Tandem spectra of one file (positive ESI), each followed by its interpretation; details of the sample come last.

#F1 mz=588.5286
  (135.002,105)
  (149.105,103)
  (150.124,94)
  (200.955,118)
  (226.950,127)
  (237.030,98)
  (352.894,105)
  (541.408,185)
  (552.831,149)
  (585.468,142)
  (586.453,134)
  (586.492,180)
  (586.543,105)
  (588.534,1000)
Tentative composition C36H71NNaO3+. Another ion of the same compound would help confirm this. Much of the strong signal is not assigned to this ion. Retention 13.9 min.

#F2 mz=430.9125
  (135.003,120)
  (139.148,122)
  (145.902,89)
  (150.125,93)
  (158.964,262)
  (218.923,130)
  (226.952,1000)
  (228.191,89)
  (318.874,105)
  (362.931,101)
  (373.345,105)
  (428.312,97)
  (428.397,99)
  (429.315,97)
Reads as inorganic or metal-containing ion. This scan alone may not settle the call. (p = 0.74). Retention 14.1 min.

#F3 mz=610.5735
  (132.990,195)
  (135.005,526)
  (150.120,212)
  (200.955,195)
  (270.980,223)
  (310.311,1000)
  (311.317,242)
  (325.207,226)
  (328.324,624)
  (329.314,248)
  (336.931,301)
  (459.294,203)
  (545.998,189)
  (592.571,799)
Tentative composition C38H76NO4+. This scan alone may not settle the call. Much of the strong signal is not assigned to this ion. Retention 14.3 min.

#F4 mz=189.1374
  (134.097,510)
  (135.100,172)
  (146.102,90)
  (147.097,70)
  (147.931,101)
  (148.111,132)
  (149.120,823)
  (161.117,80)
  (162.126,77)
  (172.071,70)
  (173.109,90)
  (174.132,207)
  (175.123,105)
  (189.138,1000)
The ion is C12H17N2+. This scan alone may not settle the call. (p = 0.93). Retention 14.0 min.
Annotated peaks: 134.097 = C9H12N+ loss of C3H5N | 148.111 = C10H14N+ loss of C2H3N | 162.126 = C11H16N+ loss of HCN | 173.109 = C11H13N2+ loss of CH4 | 175.123 = C11H15N2+ loss of CH2 | 189.138 = C12H17N2+ (precursor)

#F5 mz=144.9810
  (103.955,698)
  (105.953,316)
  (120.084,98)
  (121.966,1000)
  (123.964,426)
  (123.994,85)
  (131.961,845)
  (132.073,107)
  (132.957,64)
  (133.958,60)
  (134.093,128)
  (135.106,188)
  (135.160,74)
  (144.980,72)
Reads as inorganic or metal-containing ion. (p = 0.80). Retention 14.2 min.

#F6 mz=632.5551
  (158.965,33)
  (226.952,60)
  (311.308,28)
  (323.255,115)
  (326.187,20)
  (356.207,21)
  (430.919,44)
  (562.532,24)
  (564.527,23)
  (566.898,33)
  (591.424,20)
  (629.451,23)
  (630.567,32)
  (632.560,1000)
Tentative composition C38H75NNaO4+. Another ion of the same compound would help confirm this. Retention 14.3 min.

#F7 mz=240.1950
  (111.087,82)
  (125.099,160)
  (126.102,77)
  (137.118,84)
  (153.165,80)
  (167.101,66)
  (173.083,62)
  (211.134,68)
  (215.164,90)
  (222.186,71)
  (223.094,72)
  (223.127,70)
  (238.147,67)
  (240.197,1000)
Tentative composition C14H26NO2+. This scan alone may not settle the call. Retention 14.1 min.

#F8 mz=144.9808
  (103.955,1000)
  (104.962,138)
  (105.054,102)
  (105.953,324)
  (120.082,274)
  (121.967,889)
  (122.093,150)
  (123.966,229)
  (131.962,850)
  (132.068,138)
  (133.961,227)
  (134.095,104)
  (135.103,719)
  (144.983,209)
Reads as inorganic or metal-containing ion. (p = 0.80). Retention 13.7 min.

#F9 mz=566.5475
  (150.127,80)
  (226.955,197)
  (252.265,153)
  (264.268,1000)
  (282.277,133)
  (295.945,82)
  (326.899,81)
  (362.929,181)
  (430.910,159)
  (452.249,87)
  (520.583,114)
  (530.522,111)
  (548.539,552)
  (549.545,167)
Tentative composition C36H72NO3+. Class: Sphingolipids. (p = 0.83). Retention 13.9 min.
Annotated peaks: 150.127 = C10H16N+ | 264.268 = C18H34N+ | 282.277 = C18H36NO+ | 530.522 = C36H68NO+ loss of 2 H2O | 548.539 = C36H70NO2+ loss of H2O

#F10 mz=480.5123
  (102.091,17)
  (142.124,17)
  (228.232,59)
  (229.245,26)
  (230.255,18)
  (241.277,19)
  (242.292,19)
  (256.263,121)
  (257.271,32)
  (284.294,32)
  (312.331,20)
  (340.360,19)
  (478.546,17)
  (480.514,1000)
Tentative composition C32H66NO+. This scan alone may not settle the call. (p = 0.73). Retention 13.8 min.
Candidates for C32H65NO [M+H]+, with the chance of each: N-hexadecylhexadecanamide, CCCCCCCCCCCCCCCCNC(=O)CCCCCCCCCCCCCCC 0.27 | N-octadecyltetradecanamide, CCCCCCCCCCCCCCCCCCNC(=O)CCCCCCCCCCCCC 0.10 | something else 0.63
Annotated peaks: 102.091 = C5H12NO+ | 142.124 = C8H16NO+ | 228.232 = C14H30NO+ | 256.263 = C16H34NO+ | 284.294 = C18H38NO+ | 340.360 = C22H46NO+ | 480.514 = C32H66NO+ (precursor)

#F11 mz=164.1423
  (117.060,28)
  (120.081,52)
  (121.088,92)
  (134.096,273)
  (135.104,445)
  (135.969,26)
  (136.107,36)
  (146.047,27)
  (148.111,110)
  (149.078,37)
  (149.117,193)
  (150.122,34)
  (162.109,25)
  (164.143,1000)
Likely formula C11H17N ([M+H]+, ion C11H18N+). This scan alone may not settle the call. (p = 0.91). Retention 14.0 min.
Annotated peaks: 120.081 = C8H10N+ loss of C3H8 | 134.096 = C9H12N+ loss of C2H6 | 148.111 = C10H14N+ loss of CH4 | 164.143 = C11H18N+ (precursor)

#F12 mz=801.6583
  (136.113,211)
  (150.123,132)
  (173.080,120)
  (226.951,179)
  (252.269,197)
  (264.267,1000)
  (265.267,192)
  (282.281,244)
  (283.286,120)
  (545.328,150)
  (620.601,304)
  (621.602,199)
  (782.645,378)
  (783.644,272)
Neutral losses: H2O to 783.644. Fragments with one fitting formula: 136.113 C9H14N+. No formula scored well. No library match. Retention 14.0 min.

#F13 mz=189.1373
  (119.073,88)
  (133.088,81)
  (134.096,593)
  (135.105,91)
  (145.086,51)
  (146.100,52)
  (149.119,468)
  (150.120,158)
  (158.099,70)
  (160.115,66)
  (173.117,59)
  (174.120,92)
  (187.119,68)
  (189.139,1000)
The ion is C12H17N2+. This scan alone may not settle the call. (p = 0.95). Retention 14.5 min.
Annotated peaks: 134.096 = C9H12N+ loss of C3H5N | 189.139 = C12H17N2+ (precursor)

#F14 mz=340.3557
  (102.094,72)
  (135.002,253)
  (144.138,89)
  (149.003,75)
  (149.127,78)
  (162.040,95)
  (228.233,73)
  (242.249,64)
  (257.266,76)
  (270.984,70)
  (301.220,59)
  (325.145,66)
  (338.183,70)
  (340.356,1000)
Tentative composition C22H46NO+. This scan alone may not settle the call. Retention 13.9 min.

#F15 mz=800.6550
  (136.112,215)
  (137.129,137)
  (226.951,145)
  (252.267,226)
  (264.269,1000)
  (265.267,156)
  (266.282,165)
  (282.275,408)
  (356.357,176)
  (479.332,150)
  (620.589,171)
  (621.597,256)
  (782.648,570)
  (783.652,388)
A weak lead: HexCer 40:1;O3, C46H89NO9, [M+H]+. This scan alone may not settle the call. (p = 0.64). Retention 14.0 min.
Annotated peaks: 136.112 = C9H14N+ | 252.267 = C17H34N+ | 264.269 = C18H34N+ | 266.282 = C18H36N+ | 621.597 = C44H77O+ | 782.648 = C46H88NO8+ loss of H2O

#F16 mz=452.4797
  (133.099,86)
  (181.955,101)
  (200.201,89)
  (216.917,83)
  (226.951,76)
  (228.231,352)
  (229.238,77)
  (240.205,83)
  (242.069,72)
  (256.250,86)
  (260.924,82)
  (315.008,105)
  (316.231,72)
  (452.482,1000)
Candidate ion formulas, none certain: C30H62NO+ 0.12. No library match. Retention 14.0 min.

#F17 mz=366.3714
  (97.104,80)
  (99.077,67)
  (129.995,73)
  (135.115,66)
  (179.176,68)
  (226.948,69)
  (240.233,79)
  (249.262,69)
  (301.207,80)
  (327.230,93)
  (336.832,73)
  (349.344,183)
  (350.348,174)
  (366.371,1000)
Tentative composition C24H48NO+. This scan alone may not settle the call. Retention 13.9 min.

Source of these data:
Source given for the study: mixed oral bacterial isolates
Instrument: maXis
Sample: material: biofilm extract
Data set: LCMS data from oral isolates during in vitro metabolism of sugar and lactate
